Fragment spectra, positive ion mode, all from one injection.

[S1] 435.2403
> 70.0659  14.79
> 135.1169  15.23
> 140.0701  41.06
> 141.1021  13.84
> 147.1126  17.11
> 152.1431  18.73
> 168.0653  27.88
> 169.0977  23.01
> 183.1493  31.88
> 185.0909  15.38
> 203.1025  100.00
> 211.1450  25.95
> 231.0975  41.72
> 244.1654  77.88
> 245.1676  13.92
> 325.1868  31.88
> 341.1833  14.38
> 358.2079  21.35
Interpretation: Probably not a sample metabolite as such: magnesium adduct ion, MgC15H38N3O8Na+. Elutes at 2.6 min.

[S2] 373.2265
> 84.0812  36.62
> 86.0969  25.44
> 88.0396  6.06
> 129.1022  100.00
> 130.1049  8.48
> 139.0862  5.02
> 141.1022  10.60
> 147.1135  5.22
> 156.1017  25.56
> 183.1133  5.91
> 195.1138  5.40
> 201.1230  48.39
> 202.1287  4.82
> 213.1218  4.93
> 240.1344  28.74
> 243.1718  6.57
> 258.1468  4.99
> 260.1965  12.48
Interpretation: By mass alone: 88.0396 C3H6NO2+, 86.0969 C5H12N+, 84.0812 C5H10N+. Elutes at 3.0 min.

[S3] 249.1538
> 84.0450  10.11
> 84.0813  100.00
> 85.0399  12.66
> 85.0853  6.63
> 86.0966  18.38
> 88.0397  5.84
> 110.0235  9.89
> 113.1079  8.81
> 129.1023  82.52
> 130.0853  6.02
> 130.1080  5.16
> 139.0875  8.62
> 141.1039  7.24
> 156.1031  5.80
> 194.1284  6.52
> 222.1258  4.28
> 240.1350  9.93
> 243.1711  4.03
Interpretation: No confident match or formula. Elutes at 3.0 min.

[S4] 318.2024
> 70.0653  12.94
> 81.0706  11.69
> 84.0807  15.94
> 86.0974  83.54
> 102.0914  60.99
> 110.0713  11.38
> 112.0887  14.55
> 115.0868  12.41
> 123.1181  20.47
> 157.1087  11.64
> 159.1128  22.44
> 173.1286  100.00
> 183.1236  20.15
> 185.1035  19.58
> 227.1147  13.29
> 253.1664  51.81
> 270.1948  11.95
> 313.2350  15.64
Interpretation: Ion C14H28N3O5+, likely [M+H]+ of C14H27N3O5; structure open. A better scan would help confirm this. Elutes at 2.7 min.
Fragment ions: 70.0653 C4H8N+; 81.0706 C6H9+; 84.0807 C5H10N+; 86.0974 C5H12N+; 102.0914 C5H12NO+; 110.0713 C5H8N3+; 115.0868 C5H11N2O+; 159.1128 C7H15N2O2+; 173.1286 C8H17N2O2+; 227.1147 C11H17NO4+•
Chance of each structure for C14H27N3O5 [M+H]+: Ser-Val-Leu, CC(C)CC(NC(=O)C(NC(=O)C(N)CO)C(C)C)C(=O)O (0.07); Ser-Val-Ile, CCC(C)C(NC(=O)C(NC(=O)C(N)CO)C(C)C)C(=O)O (0.05); something else (0.88)

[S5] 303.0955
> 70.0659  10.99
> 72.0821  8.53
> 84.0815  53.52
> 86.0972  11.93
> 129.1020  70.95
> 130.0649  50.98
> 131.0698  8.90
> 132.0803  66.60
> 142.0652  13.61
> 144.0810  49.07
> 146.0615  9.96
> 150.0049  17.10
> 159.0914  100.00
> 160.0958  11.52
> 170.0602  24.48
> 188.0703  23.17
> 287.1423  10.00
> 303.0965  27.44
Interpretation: Ion C13H16N2NaO5+, likely [M+Na]+ of C13H16N2O5; structure open. Another ion of the same compound would help confirm this. Elutes at 3.0 min.
Fragment ions: 70.0659 C4H8N+; 84.0815 C5H10N+; 86.0972 C5H12N+; 129.1020 C6H13N2O+; 130.0649 C9H8N+; 132.0803 C9H10N+; 142.0652 C10H8N+; 144.0810 C10H10N+; 159.0914 C10H11N2+; 170.0602 C11H8NO+; 188.0703 C11H10NO2+; 303.0965 C13H16N2NaO5+ precursor

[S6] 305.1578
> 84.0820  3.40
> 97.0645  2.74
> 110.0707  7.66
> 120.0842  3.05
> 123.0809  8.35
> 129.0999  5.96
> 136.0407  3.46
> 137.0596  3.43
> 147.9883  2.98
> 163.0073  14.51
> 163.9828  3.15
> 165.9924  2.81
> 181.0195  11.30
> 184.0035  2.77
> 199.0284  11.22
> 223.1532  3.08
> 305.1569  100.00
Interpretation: By mass alone: 110.0707 C5H8N3+. Elutes at 2.1 min.

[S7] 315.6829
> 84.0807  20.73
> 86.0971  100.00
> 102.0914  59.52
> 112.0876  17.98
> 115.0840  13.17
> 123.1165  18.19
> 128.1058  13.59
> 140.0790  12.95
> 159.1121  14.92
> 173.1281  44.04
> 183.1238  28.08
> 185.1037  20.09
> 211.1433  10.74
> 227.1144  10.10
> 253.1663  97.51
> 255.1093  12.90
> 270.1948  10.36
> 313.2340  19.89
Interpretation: By mass alone: 86.0971 C5H12N+, 84.0807 C5H10N+. Elutes at 2.7 min.

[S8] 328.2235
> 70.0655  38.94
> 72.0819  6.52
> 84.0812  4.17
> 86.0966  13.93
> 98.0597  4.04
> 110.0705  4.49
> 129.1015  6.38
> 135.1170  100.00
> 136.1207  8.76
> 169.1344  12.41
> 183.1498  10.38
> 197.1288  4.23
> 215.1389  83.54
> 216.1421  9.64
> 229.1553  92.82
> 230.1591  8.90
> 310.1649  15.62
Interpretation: Tentatively CCC(C)C(NC(=O)C1CCCN1C(=O)C(N)C(C)C)C(=O)O or a related isomer (C16H29N3O4, [M+H]+). Elutes at 3.0 min.
Fragment ions: 70.0655 C4H8N+; 72.0819 C4H10N+; 84.0812 C5H10N+; 86.0966 C5H12N+; 98.0597 C5H8NO+; 110.0705 C5H8N3+; 129.1015 C6H13N2O+; 135.1170 C10H15+; 169.1344 C9H17N2O+; 183.1498 C10H19N2O+; 197.1288 C10H17N2O2+; 215.1389 C10H19N2O3+; 229.1553 C11H21N2O3+
Chance of each structure for C16H29N3O4 [M+H]+: CCC(C)C(NC(=O)C1CCCN1C(=O)C(N)C(C)C)C(=O)O (0.32); Diprotin B, CC(C)CC(NC(=O)C1CCCN1C(=O)C(N)C(C)C)C(=O)O (0.21); Ile-Pro-Val, CCC(C)C(N)C(=O)N1CCCC1C(=O)NC(C(=O)O)C(C)C (0.04); something else (0.43)

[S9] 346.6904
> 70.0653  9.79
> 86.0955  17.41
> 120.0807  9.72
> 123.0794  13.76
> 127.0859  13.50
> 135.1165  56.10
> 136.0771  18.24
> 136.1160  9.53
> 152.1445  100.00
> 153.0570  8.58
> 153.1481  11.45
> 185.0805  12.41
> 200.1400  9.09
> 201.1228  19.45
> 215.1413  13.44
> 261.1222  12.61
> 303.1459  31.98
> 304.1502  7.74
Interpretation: By mass alone: 135.1165 C10H15+, 120.0807 C8H10N+, 86.0955 C5H12N+, 70.0653 C4H8N+. Elutes at 2.5 min.

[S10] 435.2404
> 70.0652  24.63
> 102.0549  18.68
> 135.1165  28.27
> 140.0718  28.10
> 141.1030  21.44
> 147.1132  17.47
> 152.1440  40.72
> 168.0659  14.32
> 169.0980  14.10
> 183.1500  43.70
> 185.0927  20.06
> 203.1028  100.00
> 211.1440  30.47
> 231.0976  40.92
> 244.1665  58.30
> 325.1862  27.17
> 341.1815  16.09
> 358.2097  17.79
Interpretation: Probably not a sample metabolite as such: magnesium adduct ion, MgC15H38N3O8Na+. Elutes at 2.6 min.

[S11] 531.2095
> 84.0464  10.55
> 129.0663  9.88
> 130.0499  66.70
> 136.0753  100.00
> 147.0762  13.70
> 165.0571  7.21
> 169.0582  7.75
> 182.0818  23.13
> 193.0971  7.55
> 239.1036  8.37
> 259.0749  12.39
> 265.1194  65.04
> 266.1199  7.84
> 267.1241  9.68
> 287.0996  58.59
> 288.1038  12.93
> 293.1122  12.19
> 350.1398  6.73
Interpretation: By mass alone: 147.0762 C5H11N2O3+, 130.0499 C5H8NO3+. Elutes at 2.0 min.

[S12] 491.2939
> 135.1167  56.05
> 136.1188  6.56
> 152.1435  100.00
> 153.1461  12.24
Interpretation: By mass alone: 152.1435 C10H18N+, 135.1167 C10H15+. Elutes at 2.4 min.

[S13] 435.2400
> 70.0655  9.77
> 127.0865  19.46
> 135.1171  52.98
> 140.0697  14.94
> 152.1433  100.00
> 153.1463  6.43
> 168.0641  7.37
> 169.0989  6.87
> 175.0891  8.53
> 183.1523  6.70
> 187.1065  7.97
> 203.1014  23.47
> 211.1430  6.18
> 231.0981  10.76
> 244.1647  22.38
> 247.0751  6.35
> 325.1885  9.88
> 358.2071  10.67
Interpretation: By mass alone: 152.1433 C10H18N+, 135.1171 C10H15+, 70.0655 C4H8N+. Elutes at 2.4 min.

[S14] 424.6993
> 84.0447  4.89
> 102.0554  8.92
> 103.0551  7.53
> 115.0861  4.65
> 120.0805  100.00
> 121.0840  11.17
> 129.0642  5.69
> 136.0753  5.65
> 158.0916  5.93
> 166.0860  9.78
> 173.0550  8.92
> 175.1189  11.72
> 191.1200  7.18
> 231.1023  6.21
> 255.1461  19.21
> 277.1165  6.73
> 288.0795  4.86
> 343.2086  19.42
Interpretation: By mass alone: 173.0550 C6H9N2O4+, 120.0805 C8H10N+, 103.0551 C8H7+, 102.0554 C4H8NO2+. Elutes at 2.0 min.

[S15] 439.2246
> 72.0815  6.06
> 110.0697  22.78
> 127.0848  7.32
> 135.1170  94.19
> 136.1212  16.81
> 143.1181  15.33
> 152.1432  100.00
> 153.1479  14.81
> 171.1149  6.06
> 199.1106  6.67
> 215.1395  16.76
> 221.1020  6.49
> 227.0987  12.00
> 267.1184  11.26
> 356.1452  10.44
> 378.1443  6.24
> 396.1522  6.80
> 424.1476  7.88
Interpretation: By mass alone: 152.1432 C10H18N+, 135.1170 C10H15+, 72.0815 C4H10N+. Elutes at 2.5 min.

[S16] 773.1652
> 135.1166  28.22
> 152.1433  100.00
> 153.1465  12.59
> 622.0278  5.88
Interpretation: By mass alone: 152.1433 C10H18N+, 135.1166 C10H15+. Elutes at 2.4 min.

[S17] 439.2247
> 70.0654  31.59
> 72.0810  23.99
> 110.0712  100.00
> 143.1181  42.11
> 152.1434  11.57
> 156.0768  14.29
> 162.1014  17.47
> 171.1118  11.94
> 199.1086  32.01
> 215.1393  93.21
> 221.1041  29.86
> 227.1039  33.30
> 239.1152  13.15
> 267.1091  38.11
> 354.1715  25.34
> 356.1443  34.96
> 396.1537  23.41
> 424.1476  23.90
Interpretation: By mass alone: 152.1434 C10H18N+, 72.0810 C4H10N+, 70.0654 C4H8N+. Elutes at 2.7 min.

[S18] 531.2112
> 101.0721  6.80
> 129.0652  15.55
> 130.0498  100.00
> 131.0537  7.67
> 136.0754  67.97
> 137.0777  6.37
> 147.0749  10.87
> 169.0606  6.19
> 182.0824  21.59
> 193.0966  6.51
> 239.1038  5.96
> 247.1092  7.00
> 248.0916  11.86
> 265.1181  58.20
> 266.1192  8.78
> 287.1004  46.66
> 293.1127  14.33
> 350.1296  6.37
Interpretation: By mass alone: 130.0498 C5H8NO3+, 129.0652 C5H9N2O2+. Elutes at 2.0 min.

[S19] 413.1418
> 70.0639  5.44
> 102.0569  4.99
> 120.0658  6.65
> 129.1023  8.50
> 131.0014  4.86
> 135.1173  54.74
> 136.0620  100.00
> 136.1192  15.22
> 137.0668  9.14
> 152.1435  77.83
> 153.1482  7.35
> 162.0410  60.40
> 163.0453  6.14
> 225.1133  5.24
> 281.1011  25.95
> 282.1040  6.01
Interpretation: [M+H]+ of C15H20N6O8; best candidate, uncertain: N6-Threonylcarbamoyladenosine, CC(O)C(NC(=O)Nc1ncnc2c1ncn2C1OC(CO)C(O)C1O)C(=O)O. Elutes at 2.5 min.
Fragment ions: 120.0658 C4H10NO3+; 129.1023 C6H13N2O+; 135.1173 C10H15+; 136.0620 C5H6N5+; 152.1435 C10H18N+; 162.0410 C6H4N5O+
Chance of each structure for C15H20N6O8 [M+H]+: N6-Threonylcarbamoyladenosine, CC(O)C(NC(=O)Nc1ncnc2c1ncn2C1OC(CO)C(O)C1O)C(=O)O (0.62); CC(O)C(NC(=O)N(c1ncnc2nc[nH]c12)C1OC(CO)C(O)C1O)C(=O)O (0.05); CC(O)C(NC(=O)Nc1ncnc2nc[nH]c12)C(=O)OC1OC(CO)C(O)C1O (0.03); something else (0.30)

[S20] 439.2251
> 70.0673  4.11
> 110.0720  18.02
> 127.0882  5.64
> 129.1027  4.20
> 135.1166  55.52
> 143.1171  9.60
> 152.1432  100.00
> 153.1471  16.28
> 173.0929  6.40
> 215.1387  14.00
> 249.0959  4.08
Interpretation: By mass alone: 152.1432 C10H18N+, 135.1166 C10H15+. Elutes at 2.4 min.

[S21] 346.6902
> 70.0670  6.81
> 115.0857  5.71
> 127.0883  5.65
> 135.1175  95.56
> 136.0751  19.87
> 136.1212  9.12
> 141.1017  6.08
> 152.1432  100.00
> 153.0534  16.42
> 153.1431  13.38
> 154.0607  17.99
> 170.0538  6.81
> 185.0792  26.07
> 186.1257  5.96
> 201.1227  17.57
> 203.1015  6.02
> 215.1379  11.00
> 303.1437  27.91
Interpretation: By mass alone: 135.1175 C10H15+, 115.0857 C5H11N2O+. Elutes at 2.5 min.

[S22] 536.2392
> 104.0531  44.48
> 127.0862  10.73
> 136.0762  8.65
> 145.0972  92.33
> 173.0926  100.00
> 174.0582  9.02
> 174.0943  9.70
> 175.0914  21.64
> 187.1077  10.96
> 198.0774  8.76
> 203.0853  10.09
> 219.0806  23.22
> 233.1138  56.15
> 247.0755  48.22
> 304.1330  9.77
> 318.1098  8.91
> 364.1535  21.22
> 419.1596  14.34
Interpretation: Best ion formula, uncertain: C21H38N5O9S+. Elutes at 3.0 min.
Fragment ions: 104.0531 C4H10NS+; 127.0862 C6H11N2O+; 136.0762 C8H10NO+; 145.0972 C6H13N2O2+; 173.0926 C7H13N2O3+; 174.0582 C7H12NO2S+; 187.1077 C8H15N2O3+; 233.1138 C9H17N2O5+; 364.1535 C14H26N3O6S+; 419.1596 C16H27N4O7S+

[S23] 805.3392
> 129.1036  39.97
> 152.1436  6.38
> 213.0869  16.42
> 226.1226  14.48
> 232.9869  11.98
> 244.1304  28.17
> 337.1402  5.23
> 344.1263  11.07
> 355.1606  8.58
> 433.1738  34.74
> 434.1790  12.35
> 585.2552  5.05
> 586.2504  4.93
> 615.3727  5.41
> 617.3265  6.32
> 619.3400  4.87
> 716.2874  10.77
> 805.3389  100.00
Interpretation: Best ion formula, uncertain: C32H53N8O14S+. Elutes at 2.4 min.
Fragment ions: 152.1436 C10H18N+; 232.9869 C6H5N2O6S+; 615.3727 C28H51N6O9+; 716.2874 C29H46N7O12S+; 805.3389 C32H53N8O14S+ precursor

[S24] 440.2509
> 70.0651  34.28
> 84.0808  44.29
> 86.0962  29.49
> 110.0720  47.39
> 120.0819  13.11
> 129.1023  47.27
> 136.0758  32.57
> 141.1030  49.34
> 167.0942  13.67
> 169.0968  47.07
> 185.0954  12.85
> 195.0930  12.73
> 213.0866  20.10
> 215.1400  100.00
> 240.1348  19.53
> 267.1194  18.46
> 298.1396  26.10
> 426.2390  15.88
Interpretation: Best ion formula, uncertain: C20H34N5O6+. The call may need more than this one scan. Elutes at 3.0 min.
Fragment ions: 70.0651 C4H8N+; 84.0808 C5H10N+; 86.0962 C5H12N+; 110.0720 C5H8N3+; 120.0819 C8H10N+; 129.1023 C6H13N2O+; 136.0758 C8H10NO+; 141.1030 C7H13N2O+; 167.0942 C9H13NO2+•; 169.0968 C8H13N2O2+; 185.0954 C13H13O+; 195.0930 C13H11N2+; 213.0866 C9H13N2O4+; 215.1400 C10H19N2O3+; 240.1348 C11H18N3O3+; 298.1396 C13H20N3O5+
Chance of each structure for C20H33N5O6 [M+H]+: CC(NC(=O)C1CCCN1C(=O)CNC(=O)C(NC(=O)C1CCCN1)C(C)C)C(=O)O (in silico) (0.10); something else (0.90)

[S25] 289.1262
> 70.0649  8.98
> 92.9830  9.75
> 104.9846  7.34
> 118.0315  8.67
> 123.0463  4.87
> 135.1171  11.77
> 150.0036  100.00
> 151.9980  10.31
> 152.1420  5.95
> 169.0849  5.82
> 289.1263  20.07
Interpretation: By mass alone: 135.1171 C10H15+, 70.0649 C4H8N+. Elutes at 2.5 min.

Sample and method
Source: Homo sapiens
Mass spectrometer: maXis
This injection: method: C18 RP-UHPLC, positive ESI, Bruker maXis Impact HD; material: feces (swab extract); extract: 90% ethanol, resuspended in 50% methanol
Data set: feeding study
MassIVE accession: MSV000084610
